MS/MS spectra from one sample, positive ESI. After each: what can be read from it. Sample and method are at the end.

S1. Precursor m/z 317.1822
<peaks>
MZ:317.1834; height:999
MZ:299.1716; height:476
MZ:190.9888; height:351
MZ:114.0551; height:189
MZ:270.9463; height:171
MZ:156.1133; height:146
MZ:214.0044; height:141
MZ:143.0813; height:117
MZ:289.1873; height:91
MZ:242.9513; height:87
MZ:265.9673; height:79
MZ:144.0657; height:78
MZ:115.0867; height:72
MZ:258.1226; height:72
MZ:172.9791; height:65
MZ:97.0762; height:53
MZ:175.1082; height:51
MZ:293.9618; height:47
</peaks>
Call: Losses from the precursor: H2O to 299.1716, CO to 289.1873. Small ions: 156.1133 C7H14N3O+, 144.0657 C6H10NO3+, 143.0813 C6H11N2O2+, 115.0867 C5H11N2O+, 114.0551 C5H8NO2+, 97.0762 C5H9N2+. It comes off at 0.7 min.

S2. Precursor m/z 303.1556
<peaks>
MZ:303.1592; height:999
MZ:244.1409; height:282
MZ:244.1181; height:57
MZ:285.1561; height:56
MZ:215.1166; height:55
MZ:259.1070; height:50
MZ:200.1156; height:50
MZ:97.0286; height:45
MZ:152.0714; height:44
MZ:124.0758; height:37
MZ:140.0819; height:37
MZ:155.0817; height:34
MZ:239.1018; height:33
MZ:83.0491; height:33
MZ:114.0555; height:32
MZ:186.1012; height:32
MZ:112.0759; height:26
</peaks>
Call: Small ions: 155.0817 C7H11N2O2+, 140.0819 C6H10N3O+, 124.0758 C7H10NO+, 114.0555 C5H8NO2+, 112.0759 C6H10NO+, 97.0286 C5H5O2+, 83.0491 C5H7O+. It comes off at 0.7 min.

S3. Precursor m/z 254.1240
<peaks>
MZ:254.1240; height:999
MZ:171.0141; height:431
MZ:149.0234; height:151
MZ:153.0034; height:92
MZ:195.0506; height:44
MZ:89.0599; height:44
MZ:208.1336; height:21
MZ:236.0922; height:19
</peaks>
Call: Losses from the precursor: C3H9N to 195.0506. Small ions: 89.0599 C4H9O2+. It comes off at 0.9 min.

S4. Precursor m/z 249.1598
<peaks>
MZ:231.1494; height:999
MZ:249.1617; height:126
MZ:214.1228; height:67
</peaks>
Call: Likely formula C14H20N2O2 ([M+H]+, ion C14H21N2O2+). It comes off at 2.5 min.
Peak formulas, by exact mass: 249.1617: precursor; 231.1494: C14H19N2O+; 214.1228: C14H16NO+

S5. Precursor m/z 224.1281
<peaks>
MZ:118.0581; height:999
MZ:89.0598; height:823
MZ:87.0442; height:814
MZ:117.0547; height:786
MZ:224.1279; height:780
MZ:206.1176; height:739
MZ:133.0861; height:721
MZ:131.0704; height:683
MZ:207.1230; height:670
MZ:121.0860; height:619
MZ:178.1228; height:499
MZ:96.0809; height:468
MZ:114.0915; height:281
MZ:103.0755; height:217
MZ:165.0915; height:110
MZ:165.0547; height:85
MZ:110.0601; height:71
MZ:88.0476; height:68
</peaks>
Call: The ion is C12H18NO3+. It comes off at 2.9 min.
Peak formulas, by exact mass: 224.1279: precursor; 206.1176: C12H16NO2+; 178.1228: C11H16NO+; 165.0915: C10H13O2+; 165.0547: C9H9O3+; 131.0704: C6H11O3+; 121.0860: C5H13O3+; 117.0547: C5H9O3+; 114.0915: C6H12NO+; 110.0601: C6H8NO+; 103.0755: C5H11O2+; 96.0809: C6H10N+; 87.0442: C4H7O2+

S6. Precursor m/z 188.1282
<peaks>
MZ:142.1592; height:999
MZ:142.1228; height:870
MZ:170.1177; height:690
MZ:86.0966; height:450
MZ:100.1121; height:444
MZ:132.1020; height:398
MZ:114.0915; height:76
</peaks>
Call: Likely formula C9H17NO3 ([M+H]+, ion C9H18NO3+). It comes off at 3.6 min.
Peak formulas, by exact mass: 170.1177: C9H16NO2+; 142.1228: C8H16NO+; 132.1020: C6H14NO2+; 114.0915: C6H12NO+; 100.1121: C6H14N+; 86.0966: C5H12N+

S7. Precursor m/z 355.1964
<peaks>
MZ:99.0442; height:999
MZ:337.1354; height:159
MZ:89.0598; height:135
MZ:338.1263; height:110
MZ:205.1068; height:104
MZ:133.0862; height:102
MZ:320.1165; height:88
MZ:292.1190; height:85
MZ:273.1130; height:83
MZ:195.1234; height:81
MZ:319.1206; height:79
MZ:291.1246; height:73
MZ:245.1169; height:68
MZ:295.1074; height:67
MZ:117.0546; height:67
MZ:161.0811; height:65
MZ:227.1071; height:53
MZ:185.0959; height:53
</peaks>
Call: Tentatively O=C(O)CCOCCOCCOCCOCCOCCOCCO (C15H30O9, [M+H]+). A better scan would help confirm this. It comes off at 3.7 min.
Possible structures for C15H30O9 [M+H]+ (probability): O=C(O)CCOCCOCCOCCOCCOCCOCCO, p=62%; none of these, p=38%
Peak formulas, by exact mass: 205.1068: C9H17O5+; 195.1234: C8H19O5+; 185.0959: C13H13O+; 161.0811: C7H13O4+; 133.0862: C6H13O3+; 117.0546: C5H9O3+; 99.0442: C5H7O2+; 89.0598: C4H9O2+

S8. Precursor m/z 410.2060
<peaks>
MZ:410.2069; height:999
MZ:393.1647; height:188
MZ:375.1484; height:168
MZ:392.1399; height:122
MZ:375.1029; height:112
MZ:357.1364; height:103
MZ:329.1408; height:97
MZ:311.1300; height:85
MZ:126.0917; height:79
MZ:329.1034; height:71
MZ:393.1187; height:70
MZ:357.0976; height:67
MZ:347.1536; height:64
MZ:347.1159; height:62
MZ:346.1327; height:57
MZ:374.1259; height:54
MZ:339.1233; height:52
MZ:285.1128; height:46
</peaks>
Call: Best ion formula, uncertain: C18H33KN3O5+. Another ion of the same compound would help confirm this. It comes off at 4.0 min.

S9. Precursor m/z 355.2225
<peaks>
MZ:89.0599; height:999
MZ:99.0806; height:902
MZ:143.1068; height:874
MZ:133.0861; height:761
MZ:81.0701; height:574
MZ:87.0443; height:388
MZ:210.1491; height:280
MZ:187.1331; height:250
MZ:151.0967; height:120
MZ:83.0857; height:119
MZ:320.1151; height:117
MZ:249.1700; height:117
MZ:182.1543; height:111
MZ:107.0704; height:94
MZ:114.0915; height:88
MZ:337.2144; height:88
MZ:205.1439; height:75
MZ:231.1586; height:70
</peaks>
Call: Best ion formula, uncertain: C18H31N2O5+. It comes off at 4.6 min.
Peak formulas, by exact mass: 249.1700: C12H25O5+; 231.1586: C12H23O4+; 210.1491: C12H20NO2+; 205.1439: C10H21O4+; 187.1331: C10H19O3+; 182.1543: C11H20NO+; 151.0967: C6H15O4+; 143.1068: C8H15O2+; 114.0915: C6H12NO+; 107.0704: C4H11O3+; 99.0806: C6H11O+; 87.0443: C4H7O2+; 83.0857: C6H11+; 81.0701: C6H9+

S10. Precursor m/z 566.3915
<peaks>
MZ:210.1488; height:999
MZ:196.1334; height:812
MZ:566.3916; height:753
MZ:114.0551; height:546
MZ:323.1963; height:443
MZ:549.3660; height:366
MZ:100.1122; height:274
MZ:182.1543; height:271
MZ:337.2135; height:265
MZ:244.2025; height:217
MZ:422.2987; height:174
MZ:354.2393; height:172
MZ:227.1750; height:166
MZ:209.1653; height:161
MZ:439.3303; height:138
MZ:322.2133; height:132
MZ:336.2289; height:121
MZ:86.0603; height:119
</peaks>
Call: Likely formula C29H51N5O6 ([M+H]+, ion C29H52N5O6+). It comes off at 5.6 min.
Peak formulas, by exact mass: 566.3916: precursor; 549.3660: C29H49N4O6+; 422.2987: C18H40N5O6+; 354.2393: C18H32N3O4+; 337.2135: C18H29N2O4+; 336.2289: C18H30N3O3+; 323.1963: C17H27N2O4+; 322.2133: C17H28N3O3+; 244.2025: C12H26N3O2+; 227.1750: C12H23N2O2+; 210.1488: C12H20NO2+; 209.1653: C12H21N2O+; 196.1334: C11H18NO2+; 182.1543: C11H20NO+; 114.0551: C5H8NO2+; 100.1122: C6H14N+; 86.0603: C4H8NO+

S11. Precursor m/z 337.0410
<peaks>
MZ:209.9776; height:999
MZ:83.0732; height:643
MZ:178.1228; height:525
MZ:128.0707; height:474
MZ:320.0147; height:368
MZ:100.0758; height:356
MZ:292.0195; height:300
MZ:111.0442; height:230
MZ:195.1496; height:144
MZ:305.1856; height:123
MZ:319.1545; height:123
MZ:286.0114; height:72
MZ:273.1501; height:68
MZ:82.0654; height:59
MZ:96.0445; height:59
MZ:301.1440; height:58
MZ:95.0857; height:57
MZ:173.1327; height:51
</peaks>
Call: Losses from the precursor: NH3 to 320.0147, CH3NO to 292.0195. Small ions: 128.0707 C6H10NO2+, 111.0442 C6H7O2+, 100.0758 C5H10NO+, 96.0445 C5H6NO+, 95.0857 C7H11+, 82.0654 C5H8N+. It comes off at 5.8 min.

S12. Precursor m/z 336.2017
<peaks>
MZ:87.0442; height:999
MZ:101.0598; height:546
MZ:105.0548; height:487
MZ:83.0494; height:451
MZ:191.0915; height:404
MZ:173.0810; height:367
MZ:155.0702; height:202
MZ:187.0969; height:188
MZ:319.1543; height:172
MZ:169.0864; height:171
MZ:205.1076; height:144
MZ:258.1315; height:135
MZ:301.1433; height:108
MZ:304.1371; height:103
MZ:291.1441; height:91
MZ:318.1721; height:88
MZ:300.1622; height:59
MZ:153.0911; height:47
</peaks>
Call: Best ion formula, uncertain: C15H30NO7+. It comes off at 5.9 min.
Peak formulas, by exact mass: 291.1441: C13H23O7+; 205.1076: C9H17O5+; 191.0915: C8H15O5+; 187.0969: C9H15O4+; 173.0810: C8H13O4+; 169.0864: C9H13O3+; 155.0702: C8H11O3+; 153.0911: C9H13O2+; 105.0548: C4H9O3+; 101.0598: C5H9O2+; 87.0442: C4H7O2+; 83.0494: C5H7O+

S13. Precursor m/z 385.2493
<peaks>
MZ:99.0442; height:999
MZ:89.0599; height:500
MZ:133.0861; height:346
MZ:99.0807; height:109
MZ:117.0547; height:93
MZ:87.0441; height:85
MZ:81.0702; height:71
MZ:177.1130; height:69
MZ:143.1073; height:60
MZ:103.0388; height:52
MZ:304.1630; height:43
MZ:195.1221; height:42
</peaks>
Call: Small ions: 133.0861 C6H13O3+, 117.0547 C5H9O3+, 103.0388 C4H7O3+, 99.0807 C6H11O+, 99.0442 C5H7O2+, 89.0599 C4H9O2+, 87.0441 C4H7O2+, 81.0702 C6H9+. It comes off at 6.1 min.

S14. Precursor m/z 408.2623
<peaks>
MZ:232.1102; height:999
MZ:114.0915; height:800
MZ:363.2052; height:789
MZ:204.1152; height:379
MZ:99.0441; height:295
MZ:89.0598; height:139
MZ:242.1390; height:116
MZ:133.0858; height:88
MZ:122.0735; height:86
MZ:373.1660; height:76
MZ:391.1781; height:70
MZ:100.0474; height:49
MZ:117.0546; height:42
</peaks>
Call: Losses from the precursor: C2H7N to 363.2052. Small ions: 133.0858 C6H13O3+, 114.0915 C6H12NO+, 99.0441 C5H7O2+, 89.0598 C4H9O2+. It comes off at 6.2 min.

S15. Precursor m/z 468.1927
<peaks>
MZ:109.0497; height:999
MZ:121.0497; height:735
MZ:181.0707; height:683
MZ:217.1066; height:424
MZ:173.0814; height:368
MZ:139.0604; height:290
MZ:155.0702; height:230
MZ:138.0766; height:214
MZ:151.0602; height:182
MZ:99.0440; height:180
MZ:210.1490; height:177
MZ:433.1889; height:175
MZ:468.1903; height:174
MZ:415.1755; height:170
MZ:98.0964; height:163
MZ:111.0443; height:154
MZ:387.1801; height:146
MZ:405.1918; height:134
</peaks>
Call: Small ions: 173.0814 C8H13O4+, 155.0702 C8H11O3+, 151.0602 C5H11O5+, 121.0497 C4H9O4+, 111.0443 C6H7O2+, 109.0497 C3H9O4+, 99.0440 C5H7O2+, 98.0964 C6H12N+. It comes off at 6.2 min.

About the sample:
Source given for the study: environmental samples
Acquired on: Q Exactive
This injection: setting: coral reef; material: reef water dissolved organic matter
Dataset: Moorea2021 Diel PearlJam Recharge
